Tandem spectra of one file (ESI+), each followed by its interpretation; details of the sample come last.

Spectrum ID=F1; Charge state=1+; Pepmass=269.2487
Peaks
- mz=205.197 ab=42 id=C15H25+ (C2H8O2 lost)
- mz=189.089 ab=52
- mz=149.130 ab=44
- mz=135.116 ab=57 id=C10H15+ (C7H18O2 lost)
- mz=135.080 ab=43
- mz=127.113 ab=31 id=C8H15O+ (C9H18O lost)
- mz=123.117 ab=68 id=C9H15+ (C8H18O2 lost)
- mz=122.944 ab=36
- mz=121.100 ab=53 id=C9H13+ (C8H20O2 lost)
- mz=113.056 ab=43
- mz=109.102 ab=100 id=C8H13+ (C9H20O2 lost)
- mz=105.034 ab=53
- mz=98.986 ab=45
- mz=95.085 ab=89 id=C7H11+ (C10H22O2 lost)
- mz=93.070 ab=37 id=C7H9+ (C10H24O2 lost)
- mz=83.049 ab=38 id=C5H7O+ (C12H26O lost)
- mz=71.087 ab=81 id=C5H11+ (C12H22O2 lost)
- mz=69.070 ab=48 id=C5H9+
//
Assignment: Likely formula C17H32O2 ([M+H]+, ion C17H33O2+). Confidence 0.85. Eluted at 15.8 min.

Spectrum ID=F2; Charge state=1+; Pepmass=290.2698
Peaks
- mz=290.270 ab=100 id=precursor
- mz=281.083 ab=4
- mz=272.256 ab=6 id=C16H34NO2+ (H2O lost)
- mz=260.201 ab=9
- mz=242.250 ab=53 id=C15H32NO+ (CH4O2 lost)
- mz=212.966 ab=4
- mz=207.054 ab=3
- mz=169.083 ab=5
- mz=160.915 ab=8
- mz=153.124 ab=7
- mz=143.072 ab=4
- mz=109.099 ab=5
- mz=88.077 ab=4 id=C4H10NO+
- mz=84.963 ab=7
- mz=74.059 ab=18 id=C3H8NO+
- mz=71.049 ab=6 id=C4H7O+
- mz=58.065 ab=6 id=C3H8N+
- mz=56.049 ab=5 id=C3H6N+
//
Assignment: Best ion formula, uncertain: C16H36NO3+. Confidence 0.87. Eluted at 16.1 min.

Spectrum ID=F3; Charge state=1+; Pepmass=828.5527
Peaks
- mz=828.551 ab=73 id=precursor
- mz=782.548 ab=16 id=C45H78NNaO6P+ (CH2O2 lost)
- mz=770.482 ab=19
- mz=769.478 ab=63 id=C43H71NaO8P+ (C3H9N lost)
- mz=685.921 ab=7
- mz=646.489 ab=17
- mz=645.486 ab=100
- mz=623.505 ab=9
- mz=513.237 ab=7 id=C27H39NaO6P+
- mz=504.342 ab=15
- mz=478.334 ab=9
- mz=454.471 ab=7
- mz=221.138 ab=14
- mz=186.122 ab=7
- mz=146.982 ab=27 id=C2H5NaO4P+
- mz=86.098 ab=34
- mz=85.102 ab=10 id=C6H13+
- mz=71.074 ab=13
//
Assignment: Likely formula C46H80NO8P ([M+Na]+, ion C46H80NNaO8P+). Class: Glycerophospholipids. Confidence 0.81. Eluted at 15.7 min.

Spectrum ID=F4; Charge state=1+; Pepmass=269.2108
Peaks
- mz=269.210 ab=39 id=precursor
- mz=215.180 ab=100 id=C16H23+ (3 H2O lost)
- mz=137.134 ab=44 id=C10H17+ (C6H12O3 lost)
- mz=137.098 ab=32
- mz=135.119 ab=58
- mz=131.089 ab=35
- mz=125.093 ab=71
- mz=123.116 ab=39 id=C9H15+ (C7H14O3 lost)
- mz=121.102 ab=34 id=C9H13+ (C7H16O3 lost)
- mz=113.096 ab=33 id=C7H13O+ (C9H16O2 lost)
- mz=109.101 ab=58 id=C8H13+ (C8H16O3 lost)
- mz=95.087 ab=59 id=C7H11+ (C9H18O3 lost)
- mz=81.067 ab=56
- mz=79.052 ab=48
- mz=69.069 ab=34 id=C5H9+
- mz=59.050 ab=62 id=C3H7O+
- mz=57.071 ab=30 id=C4H9+
- mz=55.055 ab=55 id=C4H7+
//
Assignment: Best ion formula, uncertain: C16H29O3+. Confidence 0.69. Eluted at 15.8 min.

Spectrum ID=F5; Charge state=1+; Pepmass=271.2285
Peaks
- mz=239.960 ab=19
- mz=217.195 ab=36 id=C16H25+ (3 H2O lost)
- mz=207.208 ab=17
- mz=135.119 ab=20
- mz=123.044 ab=22
- mz=113.096 ab=27 id=C7H13O+ (C9H18O2 lost)
- mz=111.115 ab=95
- mz=109.101 ab=37 id=C8H13+ (C8H18O3 lost)
- mz=107.089 ab=23
- mz=105.070 ab=27 id=C8H9+ (C8H22O3 lost)
- mz=97.102 ab=31 id=C7H13+ (C9H18O3 lost)
- mz=93.070 ab=30 id=C7H9+ (C9H22O3 lost)
- mz=85.065 ab=27 id=C5H9O+ (C11H22O2 lost)
- mz=83.087 ab=31
- mz=71.086 ab=43 id=C5H11+
- mz=71.049 ab=44 id=C4H7O+
- mz=69.069 ab=77 id=C5H9+
- mz=57.071 ab=100 id=C4H9+
//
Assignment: Best ion formula, uncertain: C16H31O3+. Confidence 0.58. Eluted at 16.1 min.

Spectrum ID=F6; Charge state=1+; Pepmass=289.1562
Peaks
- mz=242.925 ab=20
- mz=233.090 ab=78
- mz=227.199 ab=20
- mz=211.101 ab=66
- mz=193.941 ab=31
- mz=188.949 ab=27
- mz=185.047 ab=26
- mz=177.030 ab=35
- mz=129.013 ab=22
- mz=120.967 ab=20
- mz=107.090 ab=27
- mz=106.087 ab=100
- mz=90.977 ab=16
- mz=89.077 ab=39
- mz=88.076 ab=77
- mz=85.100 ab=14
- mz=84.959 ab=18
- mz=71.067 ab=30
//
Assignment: Best ion formula, uncertain: C12H27NaO4P+. This scan alone may not settle the call. Much of the strong signal is not assigned to this ion. Eluted at 15.6 min.

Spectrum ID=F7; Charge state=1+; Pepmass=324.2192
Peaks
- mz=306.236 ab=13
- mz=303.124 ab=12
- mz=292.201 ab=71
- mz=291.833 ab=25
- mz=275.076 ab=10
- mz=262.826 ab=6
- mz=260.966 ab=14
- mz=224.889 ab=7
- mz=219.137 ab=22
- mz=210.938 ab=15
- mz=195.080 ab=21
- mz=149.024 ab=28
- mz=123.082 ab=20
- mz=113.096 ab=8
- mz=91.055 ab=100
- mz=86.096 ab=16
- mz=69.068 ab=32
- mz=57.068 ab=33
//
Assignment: Best ion formula, uncertain: C18H30NO4+. This scan alone may not settle the call. Eluted at 15.7 min.

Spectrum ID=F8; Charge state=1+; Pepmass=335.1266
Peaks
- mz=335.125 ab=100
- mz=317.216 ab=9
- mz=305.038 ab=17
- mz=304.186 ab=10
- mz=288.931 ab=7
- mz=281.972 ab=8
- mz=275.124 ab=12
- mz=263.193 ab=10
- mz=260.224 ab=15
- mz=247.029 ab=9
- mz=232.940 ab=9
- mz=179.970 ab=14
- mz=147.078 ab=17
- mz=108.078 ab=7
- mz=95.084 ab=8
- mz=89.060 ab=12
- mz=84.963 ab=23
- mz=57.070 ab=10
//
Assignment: Best ion formula, uncertain: C19H20NaO4+. This scan alone may not settle the call. Eluted at 15.6 min.

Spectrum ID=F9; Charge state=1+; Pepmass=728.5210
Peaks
- mz=728.524 ab=83 id=precursor
- mz=670.455 ab=11
- mz=670.101 ab=5
- mz=669.448 ab=100 id=C35H67NaO8P+ (C3H9N lost)
- mz=546.469 ab=8
- mz=545.454 ab=86
- mz=525.434 ab=7 id=C35H57O3+
- mz=524.456 ab=5
- mz=523.468 ab=28
- mz=471.240 ab=5
- mz=411.014 ab=12
- mz=239.235 ab=7 id=C16H31O+
- mz=146.982 ab=92 id=C2H5NaO4P+
- mz=95.085 ab=16 id=C7H11+
- mz=87.102 ab=14
- mz=86.097 ab=25 id=C5H12N+
- mz=71.086 ab=5 id=C5H11+
- mz=60.080 ab=13 id=C3H10N+
//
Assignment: Likely formula C38H76NO8P ([M+Na]+, ion C38H76NNaO8P+). Class: Glycerophospholipids. Confidence 0.71. Eluted at 15.6 min.

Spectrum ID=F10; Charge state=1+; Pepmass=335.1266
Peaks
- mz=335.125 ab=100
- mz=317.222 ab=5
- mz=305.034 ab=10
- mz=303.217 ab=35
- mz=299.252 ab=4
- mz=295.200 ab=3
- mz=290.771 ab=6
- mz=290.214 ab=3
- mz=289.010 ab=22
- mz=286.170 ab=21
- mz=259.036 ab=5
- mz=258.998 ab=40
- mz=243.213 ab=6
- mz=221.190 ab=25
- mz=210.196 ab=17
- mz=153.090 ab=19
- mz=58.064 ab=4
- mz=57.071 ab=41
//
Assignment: Ion formula C19H20NaO4+; adduct and structure open. This ion alone may not settle the call. Eluted at 16.1 min.

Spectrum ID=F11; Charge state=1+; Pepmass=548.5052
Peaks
- mz=419.354 ab=7 id=C27H47O3+ (C8H19N lost)
- mz=219.174 ab=6 id=C15H23O+
- mz=205.121 ab=3
- mz=167.070 ab=45 id=C9H11O3+
- mz=163.112 ab=5 id=C11H15O+
- mz=155.178 ab=5 id=C11H23+
- mz=149.060 ab=100 id=C9H9O2+
- mz=108.055 ab=2
- mz=107.050 ab=71 id=C7H7O+
- mz=85.100 ab=2
- mz=71.087 ab=8 id=C5H11+
- mz=57.070 ab=13 id=C4H9+
//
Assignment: [M+NH4]+ of C35H62O3; a weak lead is Irganox 1076, CCCCCCCCCCCCCCCCCCOC(=O)CCc1cc(C(C)(C)C)c(O)c(C(C)(C)C)c1 or something close to it. Class: Fatty Acyls. Confidence 0.66. Eluted at 16.1 min.
Ranked candidates for C35H62O3 [M+NH4]+: Irganox 1076, CCCCCCCCCCCCCCCCCCOC(=O)CCc1cc(C(C)(C)C)c(O)c(C(C)(C)C)c1: 0.66; something else: 0.34

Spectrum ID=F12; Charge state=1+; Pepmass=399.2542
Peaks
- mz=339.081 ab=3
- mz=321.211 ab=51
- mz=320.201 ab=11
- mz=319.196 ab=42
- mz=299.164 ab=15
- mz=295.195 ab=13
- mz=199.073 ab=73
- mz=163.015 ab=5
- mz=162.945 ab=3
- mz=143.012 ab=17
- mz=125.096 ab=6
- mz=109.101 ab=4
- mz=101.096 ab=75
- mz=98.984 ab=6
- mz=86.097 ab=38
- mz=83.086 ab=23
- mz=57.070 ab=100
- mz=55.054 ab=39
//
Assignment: Unassigned. Eluted at 16.1 min.

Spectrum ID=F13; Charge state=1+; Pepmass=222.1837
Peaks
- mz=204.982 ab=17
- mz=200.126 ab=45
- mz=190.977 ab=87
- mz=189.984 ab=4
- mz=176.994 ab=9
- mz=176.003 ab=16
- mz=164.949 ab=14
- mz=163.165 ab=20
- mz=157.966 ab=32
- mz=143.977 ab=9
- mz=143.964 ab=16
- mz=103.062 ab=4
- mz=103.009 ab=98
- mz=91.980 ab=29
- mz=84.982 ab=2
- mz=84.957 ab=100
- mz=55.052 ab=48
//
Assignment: Ion formula C12H25NNaO+; adduct and structure open. This ion alone may not settle the call. Much of the strong signal is not assigned to this ion. Eluted at 15.9 min.

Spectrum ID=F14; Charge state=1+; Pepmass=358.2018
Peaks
- mz=327.131 ab=15
- mz=326.169 ab=6
- mz=322.245 ab=25
- mz=291.053 ab=11
- mz=276.887 ab=15
- mz=272.906 ab=32
- mz=211.094 ab=28
- mz=198.942 ab=9
- mz=149.027 ab=100
- mz=91.055 ab=44 id=C7H7+
- mz=80.082 ab=2
- mz=80.049 ab=84 id=C5H6N+
//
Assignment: Best ion formula, uncertain: C21H28NO4+. Confidence 0.64. Eluted at 15.7 min.

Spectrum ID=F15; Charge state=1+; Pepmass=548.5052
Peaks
- mz=481.087 ab=4
- mz=457.207 ab=18
- mz=453.129 ab=5
- mz=419.353 ab=11 id=C27H47O3+ (C8H19N lost)
- mz=245.064 ab=4
- mz=234.141 ab=3
- mz=221.117 ab=3
- mz=205.120 ab=11
- mz=168.075 ab=4
- mz=167.071 ab=42 id=C9H11O3+
- mz=164.113 ab=4
- mz=163.114 ab=14
- mz=149.060 ab=100 id=C9H9O2+
- mz=107.049 ab=42 id=C7H7O+
- mz=85.100 ab=7 id=C6H13+
- mz=83.082 ab=5
- mz=71.083 ab=4
- mz=57.070 ab=14 id=C4H9+
//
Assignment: [M+NH4]+ of C35H62O3; probably Irganox 1076, CCCCCCCCCCCCCCCCCCOC(=O)CCc1cc(C(C)(C)C)c(O)c(C(C)(C)C)c1 or a near isomer. Class: Fatty Acyls. Confidence 0.89. Eluted at 15.6 min.
Ranked candidates for C35H62O3 [M+NH4]+: Irganox 1076, CCCCCCCCCCCCCCCCCCOC(=O)CCc1cc(C(C)(C)C)c(O)c(C(C)(C)C)c1: 0.35; octadecyl 3-(2,3-ditert-butyl-4-hydroxyphenyl)propanoate, CCCCCCCCCCCCCCCCCCOC(=O)CCc1ccc(O)c(C(C)(C)C)c1C(C)(C)C: 0.05; something else: 0.60

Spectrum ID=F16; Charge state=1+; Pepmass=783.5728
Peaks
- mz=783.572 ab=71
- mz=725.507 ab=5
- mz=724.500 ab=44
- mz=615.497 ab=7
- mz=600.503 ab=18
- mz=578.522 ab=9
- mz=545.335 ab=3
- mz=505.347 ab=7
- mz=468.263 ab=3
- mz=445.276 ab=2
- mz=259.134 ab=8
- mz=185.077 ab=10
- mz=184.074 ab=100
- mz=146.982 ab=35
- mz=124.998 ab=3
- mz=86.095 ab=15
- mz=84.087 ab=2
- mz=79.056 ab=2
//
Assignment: Precursor loses C3H9N to 724.500. Eluted at 16.0 min.

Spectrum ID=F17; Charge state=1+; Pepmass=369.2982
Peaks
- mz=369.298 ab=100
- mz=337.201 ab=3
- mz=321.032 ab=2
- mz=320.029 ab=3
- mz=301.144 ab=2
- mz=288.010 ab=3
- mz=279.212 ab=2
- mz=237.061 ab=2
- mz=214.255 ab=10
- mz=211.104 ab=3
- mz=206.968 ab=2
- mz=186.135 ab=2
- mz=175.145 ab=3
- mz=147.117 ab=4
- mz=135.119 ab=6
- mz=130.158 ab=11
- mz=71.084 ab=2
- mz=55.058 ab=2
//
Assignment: Unassigned. Eluted at 15.9 min.

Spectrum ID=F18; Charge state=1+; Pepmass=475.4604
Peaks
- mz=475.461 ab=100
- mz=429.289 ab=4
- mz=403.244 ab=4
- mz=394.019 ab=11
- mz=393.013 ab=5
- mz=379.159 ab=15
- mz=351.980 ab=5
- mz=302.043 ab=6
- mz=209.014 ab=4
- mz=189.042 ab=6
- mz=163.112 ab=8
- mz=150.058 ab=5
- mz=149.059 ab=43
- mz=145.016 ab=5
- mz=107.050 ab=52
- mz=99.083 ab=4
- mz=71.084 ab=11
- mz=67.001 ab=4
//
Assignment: Best ion formula, uncertain: C29H60N2NaO+. This ion alone may not settle the call. Eluted at 15.7 min.

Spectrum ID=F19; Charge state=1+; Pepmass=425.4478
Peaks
- mz=425.448 ab=100 id=precursor
- mz=336.002 ab=1
- mz=335.257 ab=1
- mz=285.106 ab=2
- mz=215.259 ab=1
- mz=214.254 ab=15 id=C14H32N+
- mz=214.226 ab=1
- mz=213.002 ab=1
- mz=193.081 ab=1
- mz=186.222 ab=18 id=C12H28N+
- mz=174.957 ab=1
- mz=146.981 ab=1
- mz=113.040 ab=1
- mz=99.061 ab=1
- mz=95.084 ab=1 id=C7H11+
- mz=71.087 ab=4 id=C5H11+
- mz=57.069 ab=3 id=C4H9+
//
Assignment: [M+H]+ of C27H56N2O; probably 1-dodecyl-3-tetradecylurea, CCCCCCCCCCCCCCNC(=O)NCCCCCCCCCCCC or a near isomer. Class: Organic carbonic acids and derivatives. Confidence 0.72. Eluted at 16.1 min.
Ranked candidates for C27H56N2O [M+H]+: 1-dodecyl-3-tetradecylurea, CCCCCCCCCCCCCCNC(=O)NCCCCCCCCCCCC: 0.72; something else: 0.28

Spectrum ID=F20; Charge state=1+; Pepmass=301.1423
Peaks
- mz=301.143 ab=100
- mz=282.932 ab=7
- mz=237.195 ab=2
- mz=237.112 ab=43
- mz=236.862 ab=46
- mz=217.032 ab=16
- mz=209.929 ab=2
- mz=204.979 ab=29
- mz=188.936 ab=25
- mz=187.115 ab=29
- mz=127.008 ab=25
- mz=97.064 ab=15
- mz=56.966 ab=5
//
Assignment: Best ion formula, uncertain: C16H22NaO4+. This scan alone may not settle the call. Eluted at 16.0 min.

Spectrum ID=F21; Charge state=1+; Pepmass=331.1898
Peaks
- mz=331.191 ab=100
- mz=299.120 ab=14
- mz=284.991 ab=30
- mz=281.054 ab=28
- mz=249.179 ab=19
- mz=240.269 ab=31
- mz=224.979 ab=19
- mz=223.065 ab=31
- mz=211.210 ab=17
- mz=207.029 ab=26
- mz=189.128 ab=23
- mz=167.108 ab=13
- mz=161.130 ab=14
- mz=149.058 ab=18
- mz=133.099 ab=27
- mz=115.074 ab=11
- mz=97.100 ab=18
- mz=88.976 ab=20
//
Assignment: No confident match or formula. Eluted at 15.6 min.

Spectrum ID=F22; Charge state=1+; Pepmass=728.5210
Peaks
- mz=728.521 ab=94 id=precursor
- mz=697.090 ab=5
- mz=696.693 ab=8
- mz=670.448 ab=17 id=C34H66NNaO8P+ (C4H10 lost)
- mz=669.448 ab=69 id=C35H67NaO8P+ (C3H9N lost)
- mz=546.456 ab=5
- mz=545.455 ab=61
- mz=523.470 ab=32
- mz=452.123 ab=5
- mz=337.271 ab=8
- mz=301.132 ab=5
- mz=146.982 ab=100 id=C2H5NaO4P+
- mz=120.084 ab=7
- mz=97.097 ab=5
- mz=90.976 ab=7
- mz=86.096 ab=54 id=C5H12N+
- mz=71.071 ab=7
- mz=60.080 ab=8 id=C3H10N+
//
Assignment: Likely formula C38H76NO8P ([M+Na]+, ion C38H76NNaO8P+). Class: Glycerophospholipids. Confidence 0.72. Eluted at 16.1 min.

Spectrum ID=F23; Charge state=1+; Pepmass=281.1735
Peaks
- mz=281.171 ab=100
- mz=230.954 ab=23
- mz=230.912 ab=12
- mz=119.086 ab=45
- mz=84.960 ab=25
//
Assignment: Best ion formula, uncertain: C14H26NaO4+. This scan alone may not settle the call. Eluted at 15.6 min.

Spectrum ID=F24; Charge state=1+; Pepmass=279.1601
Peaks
- mz=231.053 ab=3
- mz=228.968 ab=6
- mz=225.004 ab=3
- mz=214.916 ab=9
- mz=209.122 ab=7
- mz=195.173 ab=4 id=C13H23O+ (C3O3 lost)
- mz=163.149 ab=11 id=C12H19+ (C4H4O4 lost)
- mz=153.129 ab=10 id=C10H17O+ (C6H6O3 lost)
- mz=149.024 ab=100 id=C8H5O3+ (C8H18O lost)
- mz=140.915 ab=5
- mz=131.955 ab=6
- mz=90.979 ab=5
- mz=88.978 ab=3
- mz=80.947 ab=11
- mz=79.054 ab=12 id=C6H7+
- mz=77.037 ab=11
- mz=71.084 ab=8 id=C5H11+
- mz=57.069 ab=42 id=C4H9+
//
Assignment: Likely formula C16H22O4 ([M+H]+, ion C16H23O4+). Class: Benzene and substituted derivatives. Confidence 0.90. Eluted at 16.0 min.
Ranked candidates for C16H22O4 [M+H]+: O=C1CCC2(CC1)OOC1(O2)C2CC3CC(C2)CC1C3: 0.13; Diisobutyl phthalate, CC(C)COC(=O)c1ccccc1C(=O)OCC(C)C: 0.07; Dibutyl phthalate, CCCCOC(=O)c1ccccc1C(=O)OCCCC: 0.04; Octyl hydrogen phthalate, CCCCCCCCOC(=O)c1ccccc1C(=O)O: 0.03; something else: 0.73

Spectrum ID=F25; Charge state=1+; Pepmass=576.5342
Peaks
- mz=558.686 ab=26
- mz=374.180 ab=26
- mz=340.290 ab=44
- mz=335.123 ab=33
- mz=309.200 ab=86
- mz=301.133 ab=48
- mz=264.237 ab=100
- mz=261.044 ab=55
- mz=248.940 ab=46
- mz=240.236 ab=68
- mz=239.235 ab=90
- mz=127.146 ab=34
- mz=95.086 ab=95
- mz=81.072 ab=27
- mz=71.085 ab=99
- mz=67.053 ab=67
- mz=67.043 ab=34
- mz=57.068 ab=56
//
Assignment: No annotation. Eluted at 15.8 min.

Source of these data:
Mass spectrometer: 6545 Q-TOF LC/MS
Study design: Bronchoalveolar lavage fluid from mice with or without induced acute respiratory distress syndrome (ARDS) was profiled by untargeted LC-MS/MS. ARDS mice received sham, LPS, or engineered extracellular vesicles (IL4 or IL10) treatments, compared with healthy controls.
Run type: blank
Dataset: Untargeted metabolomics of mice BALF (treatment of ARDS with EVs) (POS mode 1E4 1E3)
